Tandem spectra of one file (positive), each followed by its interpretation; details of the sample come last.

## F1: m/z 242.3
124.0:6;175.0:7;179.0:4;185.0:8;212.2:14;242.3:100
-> Best ion formula, uncertain: C16H36N+. Retention time: 390 s.

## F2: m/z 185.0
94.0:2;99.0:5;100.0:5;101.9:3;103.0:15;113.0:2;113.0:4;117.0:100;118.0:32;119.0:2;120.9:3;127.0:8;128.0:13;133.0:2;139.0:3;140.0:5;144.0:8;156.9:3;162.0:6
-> Likely inorganic or metal-containing ion. Retention time: 394 s.

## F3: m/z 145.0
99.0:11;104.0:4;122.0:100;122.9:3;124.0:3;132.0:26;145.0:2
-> Likely inorganic or metal-containing ion. Retention time: 400 s.

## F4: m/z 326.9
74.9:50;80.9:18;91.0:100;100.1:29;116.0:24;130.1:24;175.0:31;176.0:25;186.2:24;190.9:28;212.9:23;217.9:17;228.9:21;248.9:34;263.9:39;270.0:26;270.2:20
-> Probably not a sample metabolite as such: salt cluster ion, C2H6O6Cl2Na4K+. This scan alone may not settle the call. Retention time: 434 s.

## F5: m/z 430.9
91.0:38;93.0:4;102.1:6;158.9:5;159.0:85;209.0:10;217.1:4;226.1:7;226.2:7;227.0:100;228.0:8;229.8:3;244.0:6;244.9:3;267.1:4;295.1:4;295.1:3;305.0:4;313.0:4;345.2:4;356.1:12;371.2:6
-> Likely inorganic or metal-containing ion. Retention time: 444 s.

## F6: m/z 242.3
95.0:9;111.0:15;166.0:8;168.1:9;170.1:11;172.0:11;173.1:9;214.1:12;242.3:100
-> Best ion formula, uncertain: C16H36N+. This scan alone may not settle the call. Retention time: 454 s.

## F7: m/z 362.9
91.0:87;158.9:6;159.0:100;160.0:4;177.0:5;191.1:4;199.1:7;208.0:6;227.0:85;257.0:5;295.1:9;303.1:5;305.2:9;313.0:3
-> Likely inorganic or metal-containing ion. Retention time: 460 s.

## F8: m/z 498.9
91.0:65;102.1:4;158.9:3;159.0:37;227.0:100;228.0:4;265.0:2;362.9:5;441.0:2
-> Probably not a sample metabolite as such: salt cluster ion, C7H3O10F6Na6+. Retention time: 462 s.

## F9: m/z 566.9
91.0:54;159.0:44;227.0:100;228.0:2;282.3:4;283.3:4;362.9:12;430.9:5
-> Likely inorganic or metal-containing ion. Retention time: 465 s.

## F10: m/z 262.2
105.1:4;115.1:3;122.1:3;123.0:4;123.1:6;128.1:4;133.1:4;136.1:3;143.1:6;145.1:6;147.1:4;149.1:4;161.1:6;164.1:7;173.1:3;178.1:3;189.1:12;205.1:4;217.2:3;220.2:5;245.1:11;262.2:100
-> Best ion formula, uncertain: C16H24NO2+. Retention time: 465 s.

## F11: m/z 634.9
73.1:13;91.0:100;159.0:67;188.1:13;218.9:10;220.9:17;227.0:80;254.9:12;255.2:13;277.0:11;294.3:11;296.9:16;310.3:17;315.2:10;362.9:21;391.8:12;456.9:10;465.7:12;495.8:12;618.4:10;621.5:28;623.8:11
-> Likely inorganic or metal-containing ion. This scan alone may not settle the call. Retention time: 470 s.

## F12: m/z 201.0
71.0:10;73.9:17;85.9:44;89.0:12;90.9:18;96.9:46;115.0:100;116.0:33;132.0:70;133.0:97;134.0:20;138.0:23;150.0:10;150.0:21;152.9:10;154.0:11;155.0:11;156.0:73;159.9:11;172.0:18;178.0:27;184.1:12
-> Likely inorganic or metal-containing ion. This scan alone may not settle the call. Retention time: 472 s.

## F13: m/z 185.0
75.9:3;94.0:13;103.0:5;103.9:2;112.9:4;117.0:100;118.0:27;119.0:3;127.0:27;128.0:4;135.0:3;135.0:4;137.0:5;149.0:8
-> Likely inorganic or metal-containing ion. Retention time: 473 s.

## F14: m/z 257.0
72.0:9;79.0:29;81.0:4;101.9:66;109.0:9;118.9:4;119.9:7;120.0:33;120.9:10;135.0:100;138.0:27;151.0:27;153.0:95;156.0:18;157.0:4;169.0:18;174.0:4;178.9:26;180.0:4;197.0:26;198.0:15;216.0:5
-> Likely inorganic or metal-containing ion. Retention time: 474 s.

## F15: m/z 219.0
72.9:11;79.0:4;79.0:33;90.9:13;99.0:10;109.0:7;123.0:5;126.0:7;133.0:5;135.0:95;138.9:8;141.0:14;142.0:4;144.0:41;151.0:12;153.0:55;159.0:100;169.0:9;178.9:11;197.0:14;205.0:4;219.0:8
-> Likely inorganic or metal-containing ion. Retention time: 478 s.

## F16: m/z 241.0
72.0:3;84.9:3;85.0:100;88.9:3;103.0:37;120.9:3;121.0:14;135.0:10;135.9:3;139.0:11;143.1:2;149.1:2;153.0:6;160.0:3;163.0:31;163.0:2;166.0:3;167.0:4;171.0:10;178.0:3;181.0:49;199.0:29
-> Likely inorganic or metal-containing ion. Retention time: 490 s.

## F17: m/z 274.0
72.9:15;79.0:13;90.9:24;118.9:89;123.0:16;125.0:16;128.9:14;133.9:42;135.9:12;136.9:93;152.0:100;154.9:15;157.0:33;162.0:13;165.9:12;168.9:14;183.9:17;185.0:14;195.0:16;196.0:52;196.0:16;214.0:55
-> Likely inorganic or metal-containing ion. Retention time: 492 s.

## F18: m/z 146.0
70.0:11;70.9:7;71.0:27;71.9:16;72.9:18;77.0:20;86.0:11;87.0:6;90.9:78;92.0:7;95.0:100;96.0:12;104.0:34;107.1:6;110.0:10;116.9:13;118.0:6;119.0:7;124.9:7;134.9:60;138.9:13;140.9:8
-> Likely inorganic or metal-containing ion. Retention time: 493 s.

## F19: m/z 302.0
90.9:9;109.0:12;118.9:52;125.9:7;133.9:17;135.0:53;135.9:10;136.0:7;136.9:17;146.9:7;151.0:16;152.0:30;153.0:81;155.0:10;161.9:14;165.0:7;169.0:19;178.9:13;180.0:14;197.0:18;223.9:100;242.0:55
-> Likely inorganic or metal-containing ion. Retention time: 497 s.

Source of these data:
Acquired on: Maxis II HD Bruker q-TOF
Run type: blank
Title: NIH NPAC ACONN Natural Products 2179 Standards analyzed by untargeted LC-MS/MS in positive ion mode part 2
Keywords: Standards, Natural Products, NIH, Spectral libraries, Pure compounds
